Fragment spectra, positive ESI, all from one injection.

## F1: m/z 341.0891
86.081 0.07
95.053 0.07
105.031 0.08
121.105 0.11
123.049 0.11
123.117 0.08
124.046 0.09
133.028 0.14 <C8H5O2+>
141.880 0.09
144.086 0.09
151.042 0.15
155.883 0.10
174.990 0.11
179.034 1.00 <C9H7O4+ loss of C6H10O5>
180.038 0.13
206.895 0.07
227.131 0.08
242.191 0.07
Interpretation: [M+H]+ of C15H16O9; probably Esculin, O=c1ccc2cc(OC3OC(CO)C(O)C(O)C3O)c(O)cc2o1 or a near isomer. Likely class: Coumarins and derivatives. Estimated probability 0.90. RT 174 s.
Structure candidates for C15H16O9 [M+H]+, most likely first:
  Daphnin, O=c1ccc2ccc(OC3OC(CO)C(O)C(O)C3O)c(O)c2o1 (25%)
  O=c1oc2cc(OC3OC(CO)C(O)C(O)C3O)ccc2cc1O (19%)
  Esculin, O=c1ccc2cc(OC3OC(CO)C(O)C(O)C3O)c(O)cc2o1 (8%)
  Cichoriin, O=c1ccc2cc(O)c(OC3OC(CO)C(O)C(O)C3O)cc2o1 (6%)
  O=c1ccc2c(O)cc(OC3OC(CO)C(O)C(O)C3O)cc2o1 (5%)
  something else (37%)

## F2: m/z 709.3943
144.082 0.23
213.128 0.24 <C15H17O+>
305.147 0.17
329.243 0.19
355.199 1.00
355.250 0.25
356.194 0.41 <C20H26N3O3+>
356.246 0.21
357.201 0.29 <C17H29N2O6+>
367.032 0.20
367.898 0.20
377.187 0.17
471.817 0.20
505.920 0.22
552.818 0.22
574.792 0.18
611.102 0.18
681.747 0.17
Interpretation: Ion formula probably C42H53N4O6+. A better scan would help confirm this. Estimated probability 0.82. RT 210 s.

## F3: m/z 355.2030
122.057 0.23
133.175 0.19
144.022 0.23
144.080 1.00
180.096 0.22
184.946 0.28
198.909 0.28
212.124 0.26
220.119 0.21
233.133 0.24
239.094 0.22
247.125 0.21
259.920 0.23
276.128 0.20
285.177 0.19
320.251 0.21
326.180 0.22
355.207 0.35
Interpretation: Ion formula probably C21H27N2O3+. Much of the strong signal is not assigned to this ion. RT 199 s.

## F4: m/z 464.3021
98.100 0.04
105.074 0.04
108.082 0.05
126.090 0.06 <C7H12NO+>
131.087 0.05 <C10H11+>
179.085 0.04 <C14H11+>
195.114 0.04 <C15H15+>
233.132 0.06 <C18H17+>
306.190 0.06 <C14H28NO6+ loss of C12H14>
370.236 0.10 <C23H32NO3+ loss of C3H10O3>
371.247 0.04
400.250 0.05 <C24H34NO4+ loss of C2H8O2>
402.263 0.18 <C24H36NO4+ loss of C2H6O2>
403.262 0.08
432.275 0.52 <C25H38NO5+ loss of CH4O>
433.278 0.19
434.285 0.05 <C25H40NO5+ loss of CH2O>
464.300 1.00 <C26H42NO6+ (precursor)>
Interpretation: Ion formula probably C26H42NO6+. Estimated probability 0.54. RT 215 s.

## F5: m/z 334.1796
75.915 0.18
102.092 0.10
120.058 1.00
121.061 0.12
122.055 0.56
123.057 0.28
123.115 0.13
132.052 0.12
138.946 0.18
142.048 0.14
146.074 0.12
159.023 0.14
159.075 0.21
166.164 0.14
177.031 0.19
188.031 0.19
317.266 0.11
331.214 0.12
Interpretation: Ion formula C20H25NNaO2+; adduct and structure open. Another ion of the same compound would help confirm this. Much of the strong signal is not assigned to this ion. RT 194 s.

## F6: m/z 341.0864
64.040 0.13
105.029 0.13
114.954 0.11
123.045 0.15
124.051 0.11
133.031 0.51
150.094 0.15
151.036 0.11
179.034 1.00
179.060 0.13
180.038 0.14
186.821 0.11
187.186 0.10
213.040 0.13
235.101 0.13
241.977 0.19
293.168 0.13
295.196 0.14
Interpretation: [M+H]+ of C15H16O9; probably Esculin, O=c1ccc2cc(OC3OC(CO)C(O)C(O)C3O)c(O)cc2o1 or a near isomer. Much of the strong signal is not assigned to this ion. RT 173 s.

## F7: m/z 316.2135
66.980 0.08
92.897 0.08
99.046 0.07
102.092 1.00 <C5H12NO+>
102.122 0.07
103.090 0.13
107.091 0.08
115.041 0.15
123.117 0.24 <C9H15+ loss of C7H15NO5>
124.121 0.08
125.073 0.08
128.106 0.12 <C7H14NO+ loss of C9H16O4>
139.971 0.08
148.077 0.08 <C9H10NO+ loss of C7H20O4>
196.076 0.07
204.110 0.09
233.046 0.07
260.058 0.08
Interpretation: Ion formula probably C16H30NO5+. A better scan would help confirm this. Estimated probability 0.79. RT 179 s.
Structure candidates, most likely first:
  COC(=O)CCC(=O)OCCN1C(C)(C)CC(O)CC1(C)C as [M+H]+ (10%)
  CCC=CC[N+](C)(CCOC)CCOC(=O)CCC(=O)OC as [M]+ (5%)
  COC(=O)CCC(=O)OCCN1C(C)(C)CCC(O)C1(C)C as [M+H]+ (3%)
  something else (82%)

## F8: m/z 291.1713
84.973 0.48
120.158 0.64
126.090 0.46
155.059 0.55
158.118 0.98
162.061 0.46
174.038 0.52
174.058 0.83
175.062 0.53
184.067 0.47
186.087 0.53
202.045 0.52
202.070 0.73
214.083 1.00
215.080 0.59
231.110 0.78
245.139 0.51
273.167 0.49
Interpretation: [M+H]+ of C16H22N2O3; best candidate, uncertain: Procaterol, CCC(NC(C)C)C(O)c1ccc(O)c2nc(O)ccc12. Much of the strong signal is not assigned to this ion. RT 165 s.

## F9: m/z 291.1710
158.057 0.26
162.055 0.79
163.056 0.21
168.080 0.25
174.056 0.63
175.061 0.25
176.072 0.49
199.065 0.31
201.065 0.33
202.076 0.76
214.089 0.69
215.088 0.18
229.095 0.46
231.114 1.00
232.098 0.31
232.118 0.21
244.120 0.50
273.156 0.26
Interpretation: [M+H]+ of C16H22N2O3; best candidate, uncertain: Procaterol, CCC(NC(C)C)C(O)c1ccc(O)c2nc(O)ccc12. RT 168 s.

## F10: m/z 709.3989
79.906 0.03
138.086 0.03
144.079 0.10 <C10H10N+>
145.089 0.03
158.100 0.03
167.109 0.03
212.130 0.13
213.134 0.03
313.132 0.02
336.235 0.02
338.172 0.03
354.984 0.03
355.200 1.00
356.204 0.18
356.960 0.03
357.214 0.07
579.981 0.03
601.467 0.03
Interpretation: Ion formula probably C42H53N4O6+. Estimated probability 0.62. RT 207 s.

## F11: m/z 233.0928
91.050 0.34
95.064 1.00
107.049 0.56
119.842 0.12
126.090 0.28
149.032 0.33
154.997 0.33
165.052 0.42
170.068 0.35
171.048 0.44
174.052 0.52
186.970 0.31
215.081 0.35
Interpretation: Ion formula probably C12H13N2O3+. Much of the strong signal is not assigned to this ion. RT 163 s.

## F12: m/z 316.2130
95.084 0.21 <C7H11+>
99.005 0.23
99.044 0.29 <C5H7O2+>
114.089 0.26
116.107 1.00 <C6H14NO+>
117.136 0.24
123.118 0.67 <C9H15+ loss of C7H15NO5>
126.011 0.21
138.030 0.25
142.122 0.26 <C8H16NO+ loss of C8H14O4>
146.061 0.23 <C9H8NO+ loss of C7H22O4>
159.067 0.29
176.061 0.24
216.127 0.51
247.094 0.27
256.074 0.23
260.071 0.27
316.217 0.39
Interpretation: Ion formula probably C16H30NO5+. A better scan would help confirm this. Estimated probability 0.79. RT 175 s.
Structure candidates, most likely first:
  COC(=O)CCC(=O)OCCN1C(C)(C)CC(O)CC1(C)C as [M+H]+ (10%)
  CCC=CC[N+](C)(CCOC)CCOC(=O)CCC(=O)OC as [M]+ (5%)
  COC(=O)CCC(=O)OCCN1C(C)(C)CCC(O)C1(C)C as [M+H]+ (3%)
  something else (82%)

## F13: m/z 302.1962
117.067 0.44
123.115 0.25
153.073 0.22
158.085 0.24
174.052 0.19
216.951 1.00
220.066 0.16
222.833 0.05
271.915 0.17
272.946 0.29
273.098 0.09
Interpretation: Ion formula C15H28NO5+; adduct and structure open. A better scan would help confirm this. Much of the strong signal is not assigned to this ion. RT 168 s.

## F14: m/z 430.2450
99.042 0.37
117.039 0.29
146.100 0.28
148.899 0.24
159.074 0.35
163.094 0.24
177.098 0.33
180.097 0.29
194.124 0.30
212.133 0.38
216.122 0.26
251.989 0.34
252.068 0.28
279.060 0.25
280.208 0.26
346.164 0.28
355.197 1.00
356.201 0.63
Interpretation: Ion formula C21H36NO8+; adduct and structure open. A better scan would help confirm this. RT 207 s.

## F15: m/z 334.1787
70.009 0.08
96.099 0.11
115.039 0.09
120.057 1.00
121.059 0.11
122.054 0.11
123.117 0.11 <C9H15+>
131.864 0.13
146.078 0.11
148.072 0.09 <C7H11NNaO+ loss of C13H14O>
162.982 0.09
198.040 0.10
213.041 0.07
213.171 0.12
215.126 0.09
225.061 0.11
256.081 0.09
286.904 0.08
Interpretation: [M+Na]+ of C20H25NO2; best candidate, uncertain: Adiphenine, CCN(CC)CCOC(=O)C(c1ccccc1)c1ccccc1. Another ion of the same compound would help confirm this. Estimated probability 0.51. RT 192 s.

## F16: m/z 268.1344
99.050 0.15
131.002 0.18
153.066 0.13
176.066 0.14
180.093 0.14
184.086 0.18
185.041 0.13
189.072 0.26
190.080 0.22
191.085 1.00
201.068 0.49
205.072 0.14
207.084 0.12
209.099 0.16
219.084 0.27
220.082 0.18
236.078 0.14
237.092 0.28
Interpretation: [M+H]+ of C17H17NO2; a weak lead is apomorphine, CN1CCc2cccc3c2C1Cc1ccc(O)c(O)c1-3 or something close to it. Much of the strong signal is not assigned to this ion. RT 178 s.

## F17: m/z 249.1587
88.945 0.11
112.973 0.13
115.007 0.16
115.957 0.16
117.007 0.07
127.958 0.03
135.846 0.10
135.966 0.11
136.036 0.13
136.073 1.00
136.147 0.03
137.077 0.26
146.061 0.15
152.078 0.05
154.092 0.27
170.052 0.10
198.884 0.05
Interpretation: Ion formula C12H22N2NaO2+; adduct and structure open. A better scan would help confirm this. Much of the strong signal is not assigned to this ion. RT 160 s.

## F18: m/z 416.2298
95.087 0.11
99.045 0.18 <C5H7O2+>
102.090 0.16 <C5H12NO+>
115.038 0.26 <C5H7O3+>
116.152 0.10
123.118 0.33
126.055 0.11 <C6H8NO2+>
145.052 0.57
149.062 0.10
159.065 1.00 <C7H11O4+>
177.201 0.10
181.055 0.13
202.107 0.47 <C9H16NO4+>
216.123 0.78 <C10H18NO4+>
216.169 0.10
217.124 0.10
244.974 0.11
296.188 0.11 <C16H26NO4+ loss of C4H8O4>
Interpretation: C20H34NO8+; most likely C20H33NO8 as [M+H]+. No structure assigned. A better scan would help confirm this. Estimated probability 0.91. RT 190 s.
Structure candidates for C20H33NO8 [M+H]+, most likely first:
  COC(=O)CCC(=O)OCCN1C(C)(C)CC(OC(=O)CCC(=O)O)CC1(C)C (in silico) (16%)
  something else (84%)

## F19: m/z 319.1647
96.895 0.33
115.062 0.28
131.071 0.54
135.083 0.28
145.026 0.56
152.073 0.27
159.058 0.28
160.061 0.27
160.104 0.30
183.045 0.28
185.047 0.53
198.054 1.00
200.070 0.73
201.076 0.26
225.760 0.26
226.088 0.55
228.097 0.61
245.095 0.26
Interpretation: Ion formula C15H22F3N2O2+; adduct and structure open. RT 225 s.

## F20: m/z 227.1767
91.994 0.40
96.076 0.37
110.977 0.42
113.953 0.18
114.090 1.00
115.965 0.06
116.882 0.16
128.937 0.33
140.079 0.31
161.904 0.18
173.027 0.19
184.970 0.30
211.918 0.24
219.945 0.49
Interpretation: Ion formula C12H23N2O2+; adduct and structure open. A better scan would help confirm this. Much of the strong signal is not assigned to this ion. RT 156 s.

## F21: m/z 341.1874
116.060 0.10
117.071 0.20 <C9H9+>
126.887 0.09
127.057 0.10
130.067 0.18
138.009 0.10
143.073 0.18
144.082 1.00 <C10H10N+ loss of C10H15NO3>
145.083 0.25
145.103 0.09
162.086 0.14
171.129 0.11
198.113 0.49 <C10H16NO3+ loss of C10H9N>
210.115 0.16
213.065 0.16 <C12H9N2O2+ loss of C8H16O>
240.099 0.10 <C15H14NO2+ loss of C5H11NO>
266.153 0.14 <C18H20NO+ loss of C2H5NO2>
280.126 0.09
Interpretation: [M+H]+ of C20H24N2O3; probably Yohimbic Acid, O=C(O)C1C(O)CCC2CN3CCc4c([nH]c5ccccc45)C3CC21 or a near isomer. Estimated probability 0.85. RT 192 s.
Structure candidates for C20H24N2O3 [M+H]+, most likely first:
  Yohimbic Acid, O=C(O)C1C(O)CCC2CN3CCc4c([nH]c5ccccc45)C3CC21 (34%)
  something else (66%)

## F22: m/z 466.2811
107.075 0.11
142.086 0.11 <C7H12NO2+>
196.123 0.14
218.996 0.11
235.125 0.12
237.131 0.12 <C10H21O6+>
242.120 0.11 <C15H16NO2+>
310.164 0.12 <C16H24NO5+ loss of C9H16O2>
328.173 0.12 <C16H26NO6+ loss of C9H14O>
340.188 0.17
344.243 0.12 <C18H34NO5+ loss of C7H6O2>
345.206 0.11 <C21H29O4+ loss of C4H11NO3>
372.219 0.26 <C22H30NO4+ loss of C3H10O3>
373.219 0.13 <C19H33O7+ loss of C6H7N>
404.243 0.52 <C23H34NO5+ loss of C2H6O2>
434.250 0.36 <C24H36NO6+ loss of CH4O>
435.261 0.14
466.280 1.00 <C25H40NO7+ (precursor)>
Interpretation: Ion formula probably C25H40NO7+. Estimated probability 0.60. RT 192 s.

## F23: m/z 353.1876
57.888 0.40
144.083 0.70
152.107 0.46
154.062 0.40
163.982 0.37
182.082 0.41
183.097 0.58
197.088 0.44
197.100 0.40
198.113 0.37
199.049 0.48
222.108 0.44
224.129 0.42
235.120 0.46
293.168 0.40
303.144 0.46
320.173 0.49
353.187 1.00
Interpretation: Ion formula probably C21H25N2O3+. Much of the strong signal is not assigned to this ion. RT 220 s.

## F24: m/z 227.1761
75.009 0.10
96.085 0.11
97.857 0.04
114.068 0.13
114.092 1.00 <C6H12NO+ loss of C6H11NO>
115.095 0.13
115.901 0.04
118.840 0.02
120.954 0.17
156.973 0.10
Interpretation: Ion formula C12H23N2O2+; adduct and structure open. A better scan would help confirm this. Estimated probability 0.96. RT 158 s.

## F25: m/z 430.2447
57.072 0.12
95.084 0.10 <C7H11+>
99.044 0.15 <C5H7O2+>
103.104 0.10
115.009 0.09
115.038 0.31 <C5H7O3+>
123.117 0.26 <C9H15+>
144.080 0.13 <C10H10N+>
159.065 0.54 <C7H11O4+>
160.069 0.13
176.088 0.12
199.153 0.09
209.091 0.10
212.127 0.12 <C11H18NO3+>
216.123 1.00 <C10H18NO4+>
217.125 0.13
355.198 0.17
392.259 0.10
Interpretation: Ion formula probably C21H36NO8+. Estimated probability 0.59. RT 206 s.

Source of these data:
Mass spectrometer: maXis
This injection: dose: 10 µM; run type: standard; extract: methanol
Project: NIH Pharmacologically Active Library
